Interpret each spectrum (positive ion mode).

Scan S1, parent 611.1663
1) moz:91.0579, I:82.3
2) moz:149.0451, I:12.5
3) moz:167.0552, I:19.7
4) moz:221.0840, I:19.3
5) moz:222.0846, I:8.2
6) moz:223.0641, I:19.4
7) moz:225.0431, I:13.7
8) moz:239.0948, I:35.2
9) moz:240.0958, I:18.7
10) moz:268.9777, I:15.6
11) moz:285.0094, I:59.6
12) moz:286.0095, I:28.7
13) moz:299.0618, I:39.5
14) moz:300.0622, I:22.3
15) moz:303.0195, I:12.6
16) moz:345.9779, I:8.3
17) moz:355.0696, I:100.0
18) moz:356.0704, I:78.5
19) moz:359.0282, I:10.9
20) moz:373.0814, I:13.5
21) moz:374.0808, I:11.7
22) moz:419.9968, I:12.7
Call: Likely siloxane background ion. tR 688 s.

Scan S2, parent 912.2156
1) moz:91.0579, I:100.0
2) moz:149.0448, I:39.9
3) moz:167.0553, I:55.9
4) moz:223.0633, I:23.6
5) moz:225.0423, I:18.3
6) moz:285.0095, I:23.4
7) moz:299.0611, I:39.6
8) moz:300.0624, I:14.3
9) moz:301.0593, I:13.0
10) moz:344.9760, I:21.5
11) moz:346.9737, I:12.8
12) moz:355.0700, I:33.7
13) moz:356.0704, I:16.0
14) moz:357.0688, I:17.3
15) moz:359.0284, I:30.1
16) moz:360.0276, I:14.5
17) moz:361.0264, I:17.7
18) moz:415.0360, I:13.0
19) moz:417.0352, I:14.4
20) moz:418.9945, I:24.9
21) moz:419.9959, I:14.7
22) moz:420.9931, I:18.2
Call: Likely siloxane background ion. tR 673 s.

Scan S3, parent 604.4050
1) moz:85.1018, I:8.3, ion:C6H13+
2) moz:87.0446, I:72.6, ion:C4H7O2+
3) moz:89.0602, I:22.8, ion:C4H9O2+
4) moz:103.0394, I:100.0, ion:C4H7O3+
5) moz:121.0650, I:28.6, ion:C8H9O+
6) moz:131.0707, I:19.2, ion:C6H11O3+
7) moz:133.0859, I:19.0, ion:C6H13O3+
8) moz:135.0805, I:14.8, ion:C9H11O+
9) moz:147.0654, I:7.3, ion:C6H11O4+
10) moz:147.0806, I:8.3, ion:C10H11O+
11) moz:149.0963, I:9.4, ion:C10H13O+
12) moz:163.1123, I:6.8, ion:C11H15O+
13) moz:165.0907, I:11.5, ion:C10H13O2+
14) moz:175.0973, I:16.2, ion:C8H15O4+
15) moz:177.1273, I:34.8, ion:C12H17O+
16) moz:207.1018, I:20.3, ion:C12H15O3+
17) moz:247.2051, I:12.0, ion:C17H27O+
18) moz:263.1636, I:25.2, ion:C16H23O3+
19) moz:291.2322, I:22.8, ion:C19H31O2+
20) moz:462.9477, I:7.4
21) moz:551.0183, I:12.1
22) moz:604.4052, I:7.5, ion:C31H58NO10+ precursor
Call: [M+NH4]+ of C31H54O10; a weak lead is CCCCCCCCCc1ccc(OCCOCCOCCOCCOCCOCCOCCOCC(=O)O)cc1 or something close to it. tR 638 s.
Candidates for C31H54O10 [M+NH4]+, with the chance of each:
  CCCCCCCCCc1ccc(OCCOCCOCCOCCOCCOCCOCCOCC(=O)O)cc1 (0.39)
  CCC(C)CCC(CC)c1ccc(OCCOCCOCCOCCOCCOCCOCCOCC(=O)O)cc1 (0.05)
  CCCCCCC(C)(C)c1ccc(OCCOCCOCCOCCOCCOCCOCCOCC(=O)O)cc1 (in silico) (0.03)
  something else (0.53)

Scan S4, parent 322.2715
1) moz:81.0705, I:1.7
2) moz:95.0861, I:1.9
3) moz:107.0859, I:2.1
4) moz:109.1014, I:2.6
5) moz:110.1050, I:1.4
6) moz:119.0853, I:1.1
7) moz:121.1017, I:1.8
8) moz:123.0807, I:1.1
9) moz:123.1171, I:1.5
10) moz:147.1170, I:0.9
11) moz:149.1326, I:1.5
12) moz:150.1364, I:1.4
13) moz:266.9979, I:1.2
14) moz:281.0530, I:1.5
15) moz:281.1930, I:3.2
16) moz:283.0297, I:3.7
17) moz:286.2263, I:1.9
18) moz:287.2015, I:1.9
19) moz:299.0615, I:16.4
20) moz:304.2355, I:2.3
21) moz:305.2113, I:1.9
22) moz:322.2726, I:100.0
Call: Ion formula C18H37NNaO2+; adduct and structure open. Another ion of the same compound would help confirm this. tR 613 s.

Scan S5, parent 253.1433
1) moz:85.0669, I:8.6
2) moz:93.0719, I:13.9
3) moz:95.0875, I:9.4
4) moz:97.0668, I:19.5
5) moz:107.0874, I:55.1
6) moz:111.0823, I:9.9
7) moz:123.0806, I:29.0, ion:C8H11O+
8) moz:125.0962, I:12.4, ion:C8H13O+
9) moz:133.1012, I:8.7, ion:C10H13+
10) moz:137.0960, I:8.8, ion:C9H13O+
11) moz:139.0754, I:9.8, ion:C8H11O2+
12) moz:147.1169, I:10.7, ion:C11H15+
13) moz:151.0754, I:15.8, ion:C9H11O2+
14) moz:151.1119, I:13.0, ion:C10H15O+
15) moz:153.0908, I:8.3, ion:C9H13O2+
16) moz:175.1117, I:13.1, ion:C12H15O+
17) moz:189.1274, I:21.8, ion:C13H17O+
18) moz:193.1224, I:28.5, ion:C12H17O2+
19) moz:207.1379, I:74.3, ion:C13H19O2+
20) moz:217.1223, I:38.9, ion:C14H17O2+
21) moz:235.1328, I:100.0, ion:C14H19O3+
22) moz:253.1427, I:58.5, ion:C14H21O4+ precursor
Call: C14H21O4+; most likely C14H20O4 as [M+H]+. No structure assigned. tR 360 s.

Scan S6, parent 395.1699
1) moz:93.0706, I:35.4, ion:C7H9+
2) moz:107.0858, I:34.0, ion:C8H11+
3) moz:109.0651, I:36.3, ion:C7H9O+
4) moz:119.0855, I:35.5, ion:C9H11+
5) moz:133.1014, I:32.9, ion:C10H13+
6) moz:145.1011, I:35.8, ion:C11H13+
7) moz:157.1008, I:32.5, ion:C12H13+
8) moz:171.1165, I:34.5, ion:C13H15+
9) moz:173.0965, I:32.1, ion:C12H13O+
10) moz:243.1394, I:38.6
11) moz:285.1486, I:50.2, ion:C18H21O3+
12) moz:313.1438, I:48.1, ion:C19H21O4+
13) moz:313.1797, I:34.0
14) moz:331.1542, I:76.9, ion:C19H23O5+
15) moz:349.1646, I:38.1, ion:C19H25O6+
16) moz:359.1476, I:53.3
17) moz:359.1823, I:43.9
18) moz:360.1483, I:33.6
19) moz:360.1921, I:32.8
20) moz:377.1565, I:100.0
21) moz:377.2014, I:32.5
22) moz:378.1585, I:45.5
Call: Ion formula C20H27O8+; adduct and structure open. tR 365 s.

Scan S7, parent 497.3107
1) moz:81.0705, I:13.0, ion:C6H9+
2) moz:83.0497, I:10.2, ion:C5H7O+
3) moz:93.0704, I:12.0, ion:C7H9+
4) moz:95.0496, I:18.6, ion:C6H7O+
5) moz:95.0859, I:6.9, ion:C7H11+
6) moz:107.0858, I:12.3, ion:C8H11+
7) moz:109.0651, I:10.8, ion:C7H9O+
8) moz:109.1015, I:100.0, ion:C8H13+
9) moz:119.0858, I:5.5, ion:C9H11+
10) moz:121.1012, I:6.8, ion:C9H13+
11) moz:123.1171, I:10.0, ion:C9H15+
12) moz:127.0755, I:7.8, ion:C7H11O2+
13) moz:135.0806, I:6.9, ion:C9H11O+
14) moz:145.1013, I:7.8, ion:C11H13+
15) moz:151.1116, I:10.3, ion:C10H15O+
16) moz:153.0908, I:5.6, ion:C9H13O2+
17) moz:155.0704, I:11.5, ion:C8H11O3+
18) moz:159.1171, I:7.5, ion:C12H15+
19) moz:193.1589, I:11.8, ion:C13H21O+
20) moz:205.1221, I:6.2, ion:C13H17O2+
21) moz:229.1227, I:6.0, ion:C15H17O2+
22) moz:285.1847, I:6.8
Call: C27H45O8+; most likely C27H44O8 as [M+H]+. No structure assigned. tR 579 s.

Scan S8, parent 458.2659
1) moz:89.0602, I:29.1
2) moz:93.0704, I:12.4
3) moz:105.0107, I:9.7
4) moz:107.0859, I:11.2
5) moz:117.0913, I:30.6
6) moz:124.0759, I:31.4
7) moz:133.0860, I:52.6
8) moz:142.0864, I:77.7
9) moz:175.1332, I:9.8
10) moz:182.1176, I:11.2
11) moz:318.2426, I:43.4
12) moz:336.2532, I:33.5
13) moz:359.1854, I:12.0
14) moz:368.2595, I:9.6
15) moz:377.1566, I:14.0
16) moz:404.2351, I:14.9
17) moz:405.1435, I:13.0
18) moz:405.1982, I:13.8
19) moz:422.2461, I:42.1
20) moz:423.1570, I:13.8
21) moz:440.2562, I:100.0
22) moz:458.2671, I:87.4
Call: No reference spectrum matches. Ranked ion formulas (unconfirmed): C23H41NO6P+ 0.87. Top candidate: [M+H]+ of C23H40NO6P. Assuming C23H41NO6P+: main product ions: 440.2562 C23H39NO5P+, 422.2461 C23H37NO4P+, 404.2351 C23H35NO3P+, 336.2532 C20H34NO3+, 318.2426 C20H32NO2+, 182.1176 C10H16NO2+, 175.1332 C9H19O3+, 142.0864 C7H12NO2+, 124.0759 C7H10NO+, 117.0913 C6H13O2+, 107.0859 C8H11+, 93.0704 C7H9+. Mass differences fit H2O to 440.2562, 2 H2O to 422.2461, 3 H2O to 404.2351. tR 363 s.

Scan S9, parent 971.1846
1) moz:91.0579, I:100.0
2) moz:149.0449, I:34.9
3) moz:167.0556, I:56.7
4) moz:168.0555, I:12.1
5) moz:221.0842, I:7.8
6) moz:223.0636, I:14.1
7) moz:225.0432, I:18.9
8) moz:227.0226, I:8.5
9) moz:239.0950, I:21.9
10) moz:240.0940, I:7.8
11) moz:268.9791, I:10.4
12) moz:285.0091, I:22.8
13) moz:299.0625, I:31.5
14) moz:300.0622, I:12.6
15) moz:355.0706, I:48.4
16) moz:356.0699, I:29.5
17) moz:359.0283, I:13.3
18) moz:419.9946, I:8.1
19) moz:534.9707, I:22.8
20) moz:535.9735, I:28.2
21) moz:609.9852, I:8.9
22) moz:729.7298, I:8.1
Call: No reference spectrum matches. No formula scored well. Small ions: 168.0555 C10H6N3+, 149.0449 C5H9O5+. tR 681 s.

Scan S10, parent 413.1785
1) moz:81.0705, I:4.9, ion:C6H9+
2) moz:83.0498, I:4.6, ion:C5H7O+
3) moz:93.0705, I:4.4, ion:C7H9+
4) moz:95.0497, I:4.5, ion:C6H7O+
5) moz:95.0859, I:8.2, ion:C7H11+
6) moz:97.0653, I:4.3, ion:C6H9O+
7) moz:107.0861, I:5.5, ion:C8H11+
8) moz:109.0652, I:4.9, ion:C7H9O+
9) moz:111.0445, I:7.4, ion:C6H7O2+
10) moz:119.0860, I:4.1, ion:C9H11+
11) moz:123.0809, I:4.4, ion:C8H11O+
12) moz:133.1017, I:5.7, ion:C10H13+
13) moz:135.0805, I:4.2, ion:C9H11O+
14) moz:187.0961, I:5.1, ion:C9H15O4+
15) moz:227.0888, I:21.9, ion:C9H16NaO5+
16) moz:245.1375, I:4.2
17) moz:267.1196, I:9.2
18) moz:332.1580, I:5.4
19) moz:378.1578, I:8.7
20) moz:378.1991, I:4.6
21) moz:396.1714, I:4.5
22) moz:413.1789, I:100.0, ion:C18H30NaO9+ precursor
Call: Ion formula probably C18H30NaO9+. Another ion of the same compound would help confirm this. tR 401 s.

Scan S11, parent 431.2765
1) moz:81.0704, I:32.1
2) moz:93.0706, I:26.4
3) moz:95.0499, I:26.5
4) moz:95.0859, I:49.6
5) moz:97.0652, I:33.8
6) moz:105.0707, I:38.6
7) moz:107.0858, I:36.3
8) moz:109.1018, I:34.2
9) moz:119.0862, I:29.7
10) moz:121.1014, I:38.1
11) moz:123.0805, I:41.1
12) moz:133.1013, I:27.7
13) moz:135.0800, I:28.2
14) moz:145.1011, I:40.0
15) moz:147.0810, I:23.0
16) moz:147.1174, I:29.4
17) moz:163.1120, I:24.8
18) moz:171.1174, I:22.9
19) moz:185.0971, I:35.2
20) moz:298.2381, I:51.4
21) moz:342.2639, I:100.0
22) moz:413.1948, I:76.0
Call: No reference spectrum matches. No formula scored well. Small ions: 171.1174 C13H15+, 163.1120 C11H15O+, 147.1174 C11H15+, 145.1011 C11H13+, 133.1013 C10H13+, 123.0805 C8H11O+, 121.1014 C9H13+, 107.0858 C8H11+, 97.0652 C6H9O+, 95.0859 C7H11+, 81.0704 C6H9+. tR 528 s.

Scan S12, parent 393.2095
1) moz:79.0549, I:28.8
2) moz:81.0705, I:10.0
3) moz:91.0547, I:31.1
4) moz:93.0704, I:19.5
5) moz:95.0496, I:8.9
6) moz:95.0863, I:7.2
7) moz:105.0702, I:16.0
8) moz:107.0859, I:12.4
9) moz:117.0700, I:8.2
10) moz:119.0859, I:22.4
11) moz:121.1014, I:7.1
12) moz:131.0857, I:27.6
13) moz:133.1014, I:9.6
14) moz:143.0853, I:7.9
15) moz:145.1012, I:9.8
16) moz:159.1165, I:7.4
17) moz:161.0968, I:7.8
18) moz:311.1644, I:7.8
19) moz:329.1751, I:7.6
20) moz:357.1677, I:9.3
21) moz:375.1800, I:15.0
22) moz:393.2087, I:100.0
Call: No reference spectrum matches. No formula scored well. Small ions: 145.1012 C11H13+, 143.0853 C11H11+, 133.1014 C10H13+, 131.0857 C10H11+, 121.1014 C9H13+, 119.0859 C9H11+, 117.0700 C9H9+, 107.0859 C8H11+, 105.0702 C8H9+, 95.0496 C6H7O+, 93.0704 C7H9+, 91.0547 C7H7+, 81.0705 C6H9+. Commonly read as 91.0547 (benzyl or tropylium), though other structures fit. tR 406 s.

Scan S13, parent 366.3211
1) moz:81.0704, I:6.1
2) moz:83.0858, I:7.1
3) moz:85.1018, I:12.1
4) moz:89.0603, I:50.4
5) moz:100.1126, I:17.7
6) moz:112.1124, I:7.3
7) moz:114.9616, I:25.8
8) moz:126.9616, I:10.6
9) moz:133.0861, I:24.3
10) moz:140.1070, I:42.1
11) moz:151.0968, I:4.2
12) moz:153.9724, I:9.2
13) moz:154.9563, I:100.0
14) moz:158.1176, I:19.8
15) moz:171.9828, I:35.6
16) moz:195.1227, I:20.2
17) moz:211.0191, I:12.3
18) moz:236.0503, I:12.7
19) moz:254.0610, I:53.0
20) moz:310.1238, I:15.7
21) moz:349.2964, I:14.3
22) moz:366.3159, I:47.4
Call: Ion formula probably C19H44NO5+. Some main peaks are unassigned, so the spectrum may be mixed. tR 640 s.

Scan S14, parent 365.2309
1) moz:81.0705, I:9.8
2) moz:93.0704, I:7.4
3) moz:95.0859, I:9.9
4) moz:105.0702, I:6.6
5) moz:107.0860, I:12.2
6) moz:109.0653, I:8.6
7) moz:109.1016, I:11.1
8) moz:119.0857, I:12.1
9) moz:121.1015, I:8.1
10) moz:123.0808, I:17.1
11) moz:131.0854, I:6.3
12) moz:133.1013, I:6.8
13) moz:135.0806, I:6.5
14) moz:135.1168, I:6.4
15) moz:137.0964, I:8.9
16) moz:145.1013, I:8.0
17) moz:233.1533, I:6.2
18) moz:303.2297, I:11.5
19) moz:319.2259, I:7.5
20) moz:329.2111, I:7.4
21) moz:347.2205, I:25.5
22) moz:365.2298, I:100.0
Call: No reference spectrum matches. Ranked ion formulas (unconfirmed): C20H30N4NaO+ 0.08. Mass differences fit H2O to 347.2205, 2 H2O to 329.2111, CH2O2 to 319.2259. Small ions: 145.1013 C11H13+, 137.0964 C9H13O+, 135.1168 C10H15+, 135.0806 C9H11O+, 133.1013 C10H13+, 131.0854 C10H11+, 123.0808 C8H11O+, 121.1015 C9H13+, 119.0857 C9H11+, 109.1016 C8H13+, 109.0653 C7H9O+, 107.0860 C8H11+, 105.0702 C8H9+, 95.0859 C7H11+, 93.0704 C7H9+. tR 571 s.

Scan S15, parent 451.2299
1) moz:87.0445, I:8.4, ion:C4H7O2+
2) moz:89.0603, I:36.5, ion:C4H9O2+
3) moz:91.0547, I:4.3, ion:C7H7+
4) moz:93.0703, I:4.6, ion:C7H9+
5) moz:95.0496, I:3.9, ion:C6H7O+
6) moz:95.0857, I:3.3, ion:C7H11+
7) moz:107.0856, I:3.7, ion:C8H11+
8) moz:109.1016, I:3.4, ion:C8H13+
9) moz:119.0860, I:3.4, ion:C9H11+
10) moz:121.0650, I:26.7, ion:C8H9O+
11) moz:123.0805, I:5.4, ion:C8H11O+
12) moz:131.0704, I:3.9, ion:C6H11O3+
13) moz:133.0860, I:25.1, ion:C6H13O3+
14) moz:147.0807, I:4.3, ion:C10H11O+
15) moz:149.0236, I:4.1, ion:C8H5O3+
16) moz:149.0962, I:3.1, ion:C10H13O+
17) moz:165.0910, I:11.8, ion:C10H13O2+
18) moz:177.1124, I:6.3, ion:C8H17O4+
19) moz:233.1903, I:4.1, ion:C16H25O+
20) moz:277.2165, I:5.1, ion:C18H29O2+
21) moz:315.1905, I:3.3
22) moz:451.2303, I:100.0, ion:C22H36NaO8+ precursor
Call: [M+Na]+ of C22H36O8; best candidate, uncertain: CC1(C)COC(=O)CCCCC(=O)OCC(C)(C)COC(=O)CCCCC(=O)OC1. Another ion of the same compound would help confirm this. tR 616 s.

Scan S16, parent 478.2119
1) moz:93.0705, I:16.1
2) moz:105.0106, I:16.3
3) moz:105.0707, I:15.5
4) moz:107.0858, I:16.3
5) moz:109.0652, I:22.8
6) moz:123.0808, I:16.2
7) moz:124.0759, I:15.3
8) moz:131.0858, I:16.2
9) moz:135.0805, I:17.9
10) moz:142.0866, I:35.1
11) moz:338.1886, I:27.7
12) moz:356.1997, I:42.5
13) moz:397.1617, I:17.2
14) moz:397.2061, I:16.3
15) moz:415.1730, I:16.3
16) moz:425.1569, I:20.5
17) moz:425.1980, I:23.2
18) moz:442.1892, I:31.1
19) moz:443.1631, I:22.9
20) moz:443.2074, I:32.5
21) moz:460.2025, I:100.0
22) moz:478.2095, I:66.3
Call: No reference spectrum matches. No formula scored well. Mass differences fit H2O to 460.2025. Small ions: 142.0866 C7H12NO2+, 135.0805 C9H11O+, 131.0858 C10H11+, 124.0759 C7H10NO+, 123.0808 C8H11O+, 109.0652 C7H9O+, 107.0858 C8H11+, 93.0705 C7H9+. tR 371 s.

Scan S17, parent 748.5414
1) moz:75.0448, I:69.0, ion:C3H7O2+
2) moz:91.0394, I:7.2, ion:C3H7O3+
3) moz:97.0652, I:26.0, ion:C6H9O+
4) moz:99.0810, I:23.0, ion:C6H11O+
5) moz:101.0972, I:5.6, ion:C6H13O+
6) moz:103.0393, I:15.0, ion:C4H7O3+
7) moz:113.0601, I:41.1, ion:C6H9O2+
8) moz:115.0757, I:100.0, ion:C6H11O2+
9) moz:117.0705, I:4.7, ion:C9H9+
10) moz:117.0912, I:55.8, ion:C6H13O2+
11) moz:131.0711, I:8.0, ion:C6H11O3+
12) moz:133.0861, I:95.8, ion:C6H13O3+
13) moz:173.1173, I:68.5, ion:C9H17O3+
14) moz:175.1333, I:23.3, ion:C9H19O3+
15) moz:191.1279, I:47.4, ion:C9H19O4+
16) moz:221.1779, I:4.7
17) moz:231.1585, I:10.0, ion:C12H23O4+
18) moz:243.9497, I:4.4
19) moz:249.1698, I:21.8, ion:C12H25O5+
20) moz:307.2119, I:11.5, ion:C15H31O6+
21) moz:365.2525, I:9.5
22) moz:387.7129, I:4.8
Call: C36H78NO14+; most likely C36H74O14 as [M+NH4]+. No structure assigned. tR 530 s.

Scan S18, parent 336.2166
1) moz:83.0498, I:21.0, ion:C5H7O+
2) moz:101.0601, I:38.7, ion:C5H9O2+
3) moz:114.0553, I:19.8
4) moz:119.0855, I:19.1, ion:C9H11+
5) moz:133.1013, I:24.7, ion:C10H13+
6) moz:163.0754, I:38.7, ion:C10H11O2+
7) moz:171.1168, I:17.9, ion:C13H15+
8) moz:199.1119, I:25.3
9) moz:217.1227, I:16.5, ion:C14H17O2+
10) moz:227.1068, I:64.9
11) moz:231.1755, I:15.4, ion:C16H23O+
12) moz:245.1172, I:100.0
13) moz:255.1381, I:17.3, ion:C17H19O2+
14) moz:255.1734, I:36.0
15) moz:273.1507, I:18.8
16) moz:273.1841, I:23.1
17) moz:283.1695, I:36.0, ion:C19H23O2+
18) moz:301.1438, I:28.3
19) moz:301.1802, I:47.1, ion:C19H25O3+
20) moz:319.1541, I:44.7
21) moz:319.1909, I:54.1, ion:C19H27O4+
22) moz:336.2172, I:69.4, ion:C19H30NO4+ precursor
Call: C19H30NO4+; most likely C19H26O4 as [M+NH4]+. No structure assigned. tR 438 s.

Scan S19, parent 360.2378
1) moz:85.1017, I:16.8, ion:C6H13+
2) moz:91.0546, I:6.0, ion:C7H7+
3) moz:95.0859, I:11.0, ion:C7H11+
4) moz:107.0858, I:8.8, ion:C8H11+
5) moz:109.0652, I:7.4, ion:C7H9O+
6) moz:109.1014, I:15.1, ion:C8H13+
7) moz:111.0442, I:8.4, ion:C6H7O2+
8) moz:121.1014, I:9.1, ion:C9H13+
9) moz:123.0805, I:6.7, ion:C8H11O+
10) moz:125.0956, I:6.2, ion:C8H13O+
11) moz:129.0549, I:6.2, ion:C6H9O3+
12) moz:131.0855, I:6.1, ion:C10H11+
13) moz:146.0809, I:8.6, ion:C6H12NO3+
14) moz:147.0655, I:16.1, ion:C6H11O4+
15) moz:164.0918, I:41.2, ion:C6H14NO4+
16) moz:169.1585, I:7.5, ion:C11H21O+
17) moz:185.0271, I:10.1
18) moz:192.0866, I:100.0, ion:C7H14NO5+
19) moz:225.1850, I:6.0, ion:C14H25O2+
20) moz:279.1963, I:7.8, ion:C17H27O3+
21) moz:289.1804, I:6.9, ion:C18H25O3+
22) moz:307.1908, I:15.1, ion:C18H27O4+
Call: C18H34NO6+; most likely C18H33NO6 as [M+H]+. No structure assigned. A better scan would help confirm this. tR 504 s.

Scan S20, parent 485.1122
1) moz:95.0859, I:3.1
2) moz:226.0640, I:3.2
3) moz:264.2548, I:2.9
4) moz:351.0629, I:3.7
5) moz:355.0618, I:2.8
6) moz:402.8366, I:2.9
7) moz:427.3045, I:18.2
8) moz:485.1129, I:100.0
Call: Ion formula C23H21F3N2NaO3S+; adduct and structure open. Another ion of the same compound would help confirm this. tR 653 s.

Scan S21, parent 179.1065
1) moz:79.0549, I:5.6, ion:C6H7+
2) moz:81.0705, I:7.2, ion:C6H9+
3) moz:91.0547, I:9.2, ion:C7H7+
4) moz:93.0705, I:8.0, ion:C7H9+
5) moz:95.0499, I:7.4, ion:C6H7O+
6) moz:95.0863, I:9.4, ion:C7H11+
7) moz:105.0704, I:14.6, ion:C8H9+
8) moz:107.0860, I:8.8, ion:C8H11+
9) moz:109.0652, I:7.2, ion:C7H9O+
10) moz:109.1017, I:6.4, ion:C8H13+
11) moz:119.0859, I:23.2, ion:C9H11+
12) moz:120.0527, I:6.5
13) moz:121.0652, I:6.1, ion:C8H9O+
14) moz:121.1015, I:12.5, ion:C9H13+
15) moz:123.0809, I:6.3, ion:C8H11O+
16) moz:133.0649, I:9.7, ion:C9H9O+
17) moz:133.1013, I:25.2, ion:C10H13+
18) moz:136.0882, I:10.8, ion:C9H12O+•
19) moz:137.0963, I:44.2, ion:C9H13O+
20) moz:161.0961, I:40.2, ion:C11H13O+
21) moz:161.1323, I:12.9
22) moz:179.1070, I:100.0, ion:C11H15O2+ precursor
Call: C11H15O2+; most likely C11H14O2 as [M+H]+. No structure assigned. tR 413 s.
Candidates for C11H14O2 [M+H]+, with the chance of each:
  3-acetyl-2,4,4-trimethylcyclohexa-2,5-dien-1-one, CC(=O)C1=C(C)C(=O)C=CC1(C)C (0.16)
  2,6-dimethyl-6-(2-oxopropyl)cyclohexa-2,4-dien-1-one, CC(=O)CC1(C)C=CC=C(C)C1=O (0.10)
  5-acetyl-4,6,6-trimethylcyclohexa-2,4-dien-1-one, CC(=O)C1=C(C)C=CC(=O)C1(C)C (0.07)
  something else (0.67)

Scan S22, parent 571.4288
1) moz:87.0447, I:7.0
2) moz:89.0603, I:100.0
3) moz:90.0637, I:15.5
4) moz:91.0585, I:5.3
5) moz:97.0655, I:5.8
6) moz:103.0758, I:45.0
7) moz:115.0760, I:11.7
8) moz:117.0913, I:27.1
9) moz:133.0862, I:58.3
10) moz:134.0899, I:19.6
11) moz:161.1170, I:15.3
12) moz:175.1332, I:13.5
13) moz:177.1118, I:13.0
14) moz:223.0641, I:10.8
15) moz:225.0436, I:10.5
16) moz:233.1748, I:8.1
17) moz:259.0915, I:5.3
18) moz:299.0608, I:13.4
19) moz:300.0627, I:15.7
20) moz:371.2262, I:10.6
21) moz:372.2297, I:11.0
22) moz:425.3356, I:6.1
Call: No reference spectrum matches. No formula scored well. Small ions: 161.1170 C8H17O3+, 133.0862 C6H13O3+, 117.0913 C6H13O2+, 115.0760 C6H11O2+, 103.0758 C5H11O2+, 89.0603 C4H9O2+. Commonly read as 133.0862 (polyethylene glycol unit), 89.0603 (polyethylene glycol unit), though other structures fit. tR 658 s.

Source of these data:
Source given for the study: environmental samples
Instrument: Q Exactive
Study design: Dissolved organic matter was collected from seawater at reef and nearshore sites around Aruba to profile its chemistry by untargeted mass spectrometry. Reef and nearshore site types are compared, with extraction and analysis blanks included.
Method: C18 reverse phase, Q Exactive
Setting: reef
Extract: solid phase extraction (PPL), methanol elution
Depth (m): 10
Material: seawater dissolved organic matter
Dataset: DOM samples from Aruba 2019
